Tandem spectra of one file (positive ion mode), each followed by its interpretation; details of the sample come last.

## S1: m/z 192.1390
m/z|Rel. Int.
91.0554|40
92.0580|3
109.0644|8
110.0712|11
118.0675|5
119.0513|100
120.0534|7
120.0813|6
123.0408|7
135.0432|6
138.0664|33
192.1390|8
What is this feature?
Composition C12H18NO+; not identified further. This scan alone may not settle the call. Some main peaks are unassigned, so the spectrum may be mixed. RT 315 s.

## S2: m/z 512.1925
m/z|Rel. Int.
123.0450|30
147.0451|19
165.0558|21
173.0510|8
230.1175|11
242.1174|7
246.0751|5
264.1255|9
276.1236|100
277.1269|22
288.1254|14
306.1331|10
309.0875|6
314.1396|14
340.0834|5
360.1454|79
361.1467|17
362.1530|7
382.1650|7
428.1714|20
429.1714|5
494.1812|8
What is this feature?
Tentative composition C27H30NO9+. RT 328 s.
Assigned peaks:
123.0450: C7H7O2+
147.0451: C9H7O2+
165.0558: C9H9O3+
230.1175: C14H16NO2+
242.1174: C15H16NO2+
264.1255: C14H18NO4+
276.1236: C15H18NO4+
288.1254: C16H18NO4+
314.1396: C18H20NO4+ (C9H10O5 lost)
340.0834: C18H14NO6+ (C9H16O3 lost)
360.1454: C19H22NO6+ (C8H8O3 lost)
382.1650: C22H24NO5+ (C5H6O4 lost)
428.1714: C23H26NO7+ (C4H4O2 lost)
494.1812: C27H28NO8+ (H2O lost)

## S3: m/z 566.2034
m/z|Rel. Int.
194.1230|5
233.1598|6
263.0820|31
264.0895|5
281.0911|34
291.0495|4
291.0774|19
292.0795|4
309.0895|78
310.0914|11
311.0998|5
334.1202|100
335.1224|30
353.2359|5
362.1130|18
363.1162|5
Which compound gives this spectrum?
Tentative composition C31H28N5O6+. RT 336 s.
Ranked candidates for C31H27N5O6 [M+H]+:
0.13 COc1cccc(-c2cc(CNC(=O)c3cc4cc(c3)-n3ccnc3-c3ccc(OC)c(c3)OCC(=O)NC4)on2)c1
0.87 not listed
Assigned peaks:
263.0820: C16H11N2O2+
291.0774: C17H11N2O3+
309.0895: C17H13N2O4+
311.0998: C12H15N4O6+
334.1202: C19H16N3O3+

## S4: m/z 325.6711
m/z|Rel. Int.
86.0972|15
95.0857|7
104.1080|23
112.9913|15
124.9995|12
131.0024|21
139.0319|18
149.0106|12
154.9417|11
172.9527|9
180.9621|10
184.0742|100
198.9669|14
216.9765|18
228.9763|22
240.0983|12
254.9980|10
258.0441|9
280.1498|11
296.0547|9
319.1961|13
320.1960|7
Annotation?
Small ions: 104.1080 C5H14NO+, 95.0857 C7H11+, 86.0972 C5H12N+. Commonly read as 104.1080 (choline), though other structures fit. No formula scored well. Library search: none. RT 410 s.

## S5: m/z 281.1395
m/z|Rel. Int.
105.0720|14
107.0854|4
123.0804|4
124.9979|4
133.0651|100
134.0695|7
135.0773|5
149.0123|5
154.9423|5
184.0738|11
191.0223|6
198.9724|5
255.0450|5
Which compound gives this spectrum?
Likely formula C15H20O5 ([M+H]+, ion C15H21O5+). RT 412 s.
Assigned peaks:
107.0854: C8H11+ (C7H10O5 lost)
123.0804: C8H11O+ (C7H10O4 lost)
133.0651: C9H9O+ (C6H12O4 lost)
184.0738: C9H12O4+•

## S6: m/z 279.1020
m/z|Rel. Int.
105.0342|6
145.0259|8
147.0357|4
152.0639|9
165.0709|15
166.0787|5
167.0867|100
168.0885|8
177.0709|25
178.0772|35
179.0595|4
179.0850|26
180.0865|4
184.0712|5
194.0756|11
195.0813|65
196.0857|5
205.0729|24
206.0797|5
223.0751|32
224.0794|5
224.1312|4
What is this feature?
Tentative formulas, best first: C10H19N2O5S+ (71% of fragment height). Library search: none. RT 421 s.

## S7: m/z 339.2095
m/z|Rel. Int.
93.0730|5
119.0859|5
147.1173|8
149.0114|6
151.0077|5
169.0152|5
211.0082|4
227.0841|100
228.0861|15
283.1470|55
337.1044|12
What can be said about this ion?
Precursor loses C4H8 to 283.1470. Small ions: 147.1173 C11H15+. No formula scored well. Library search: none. RT 450 s.

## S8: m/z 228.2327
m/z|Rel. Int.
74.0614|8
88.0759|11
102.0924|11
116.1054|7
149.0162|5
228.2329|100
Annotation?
Likely Tetradecanamide, CCCCCCCCCCCCCC(N)=O or a close isomer (C14H29NO, [M+H]+). Class: Fatty Acyls. RT 454 s.
Ranked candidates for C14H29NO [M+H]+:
0.48 Tetradecanamide, CCCCCCCCCCCCCC(N)=O
0.05 NN-Dimethyllauramide, CCCCCCCCCCCC(=O)N(C)C
0.47 not listed
Assigned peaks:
88.0759: C4H10NO+ (C10H20 lost)
102.0924: C5H12NO+ (C9H18 lost)
228.2329: precursor

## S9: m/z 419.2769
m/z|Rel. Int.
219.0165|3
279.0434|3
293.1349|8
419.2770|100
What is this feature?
Composition C23H40NaO5+; not identified further. This ion alone may not settle the call. RT 462 s.

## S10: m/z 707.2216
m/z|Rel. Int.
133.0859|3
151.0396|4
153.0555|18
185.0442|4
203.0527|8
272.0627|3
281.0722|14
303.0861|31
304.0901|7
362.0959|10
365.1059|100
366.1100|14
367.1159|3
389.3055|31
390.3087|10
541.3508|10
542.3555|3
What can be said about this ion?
Tentative composition C24H44NaO22+. RT 484 s.
Assigned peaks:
153.0555: C8H9O3+
185.0442: C8H9O5+
203.0527: C6H12NaO6+

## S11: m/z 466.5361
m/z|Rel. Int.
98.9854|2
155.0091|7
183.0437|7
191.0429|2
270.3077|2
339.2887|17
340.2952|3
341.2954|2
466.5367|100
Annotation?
Tentative composition C32H68N+. This scan alone may not settle the call. RT 495 s.

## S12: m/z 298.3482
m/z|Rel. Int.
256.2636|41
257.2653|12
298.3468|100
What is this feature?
Tentative composition C20H44N+. RT 500 s.

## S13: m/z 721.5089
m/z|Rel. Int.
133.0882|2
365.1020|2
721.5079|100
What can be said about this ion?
Tentative composition C36H74NaO12+. This ion alone may not settle the call. RT 506 s.

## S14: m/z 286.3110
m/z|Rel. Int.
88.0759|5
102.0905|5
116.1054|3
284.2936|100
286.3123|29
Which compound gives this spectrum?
Composition C18H40NO+; not identified further. This scan alone may not settle the call. RT 545 s.

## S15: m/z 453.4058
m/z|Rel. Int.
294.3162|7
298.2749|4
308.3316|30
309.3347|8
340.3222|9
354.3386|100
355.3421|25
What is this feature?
Tentative formulas, best first: C27H53N2O3+ (67% of fragment height). The first would be C27H52N2O3 as [M+H]+. Under C27H53N2O3+: peaks explained: 354.3386 C22H44NO2+, 340.3222 C21H42NO2+, 308.3316 C21H42N+, 298.2749 C18H36NO2+, 294.3162 C20H40N+. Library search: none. RT 557 s.

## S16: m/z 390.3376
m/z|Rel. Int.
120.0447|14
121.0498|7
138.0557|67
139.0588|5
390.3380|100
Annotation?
Likely formula C25H43NO2 ([M+H]+, ion C25H44NO2+). Class: Benzene and substituted derivatives. RT 558 s.
Ranked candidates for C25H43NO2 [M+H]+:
0.17 octadecyl 4-aminobenzoate, CCCCCCCCCCCCCCCCCCOC(=O)c1ccc(N)cc1
0.83 not listed
Assigned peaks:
120.0447: C7H6NO+
138.0557: C7H8NO2+
390.3380: precursor

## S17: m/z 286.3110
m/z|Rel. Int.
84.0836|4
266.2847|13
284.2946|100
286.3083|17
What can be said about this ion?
Tentative composition C18H40NO+. RT 586 s.

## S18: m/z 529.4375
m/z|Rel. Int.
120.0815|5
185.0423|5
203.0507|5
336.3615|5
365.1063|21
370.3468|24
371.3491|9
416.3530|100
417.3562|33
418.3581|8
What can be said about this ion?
Tentative composition C33H57N2O3+. Class: Carboxylic acids and derivatives. RT 594 s.
Assigned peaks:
370.3468: C26H44N+ (C7H13NO3 lost)
416.3530: C27H46NO2+ (C6H11NO lost)

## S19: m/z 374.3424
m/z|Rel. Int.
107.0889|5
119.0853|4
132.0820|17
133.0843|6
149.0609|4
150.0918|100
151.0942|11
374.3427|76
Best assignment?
Tentative composition C25H44NO+. RT 598 s.
Assigned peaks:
119.0853: C9H11+
132.0820: C9H10N+
150.0918: C9H12NO+
374.3427: precursor

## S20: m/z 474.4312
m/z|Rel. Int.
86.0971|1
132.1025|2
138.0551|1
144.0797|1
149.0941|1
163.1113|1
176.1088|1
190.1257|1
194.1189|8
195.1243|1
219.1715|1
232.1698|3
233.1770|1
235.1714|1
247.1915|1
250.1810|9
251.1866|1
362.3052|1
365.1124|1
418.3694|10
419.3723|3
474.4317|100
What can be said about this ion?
Tentative composition C31H56NO2+. RT 627 s.
Assigned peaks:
86.0971: C5H12N+
132.1025: C6H14NO2+
138.0551: C7H8NO2+
176.1088: C11H14NO+
194.1189: C11H16NO2+
232.1698: C15H22NO+
235.1714: C15H23O2+
250.1810: C15H24NO2+
362.3052: C23H40NO2+ (C8H16 lost)
418.3694: C27H48NO2+ (C4H8 lost)
474.4317: precursor

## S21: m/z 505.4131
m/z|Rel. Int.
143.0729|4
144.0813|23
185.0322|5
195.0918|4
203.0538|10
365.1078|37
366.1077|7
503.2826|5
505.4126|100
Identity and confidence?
Composition C32H54N2NaO+; not identified further. This ion alone may not settle the call. RT 643 s.

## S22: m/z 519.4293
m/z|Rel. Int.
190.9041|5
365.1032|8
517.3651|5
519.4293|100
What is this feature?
Composition C33H56N2NaO+; not identified further. This ion alone may not settle the call. RT 657 s.

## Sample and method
Source given for the study: food metagenome
Instrument: maXis
Method: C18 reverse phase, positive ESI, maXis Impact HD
Extract: ethanol-water
Material: beverage
Dataset: GFOP - Food - Plate1-26;28
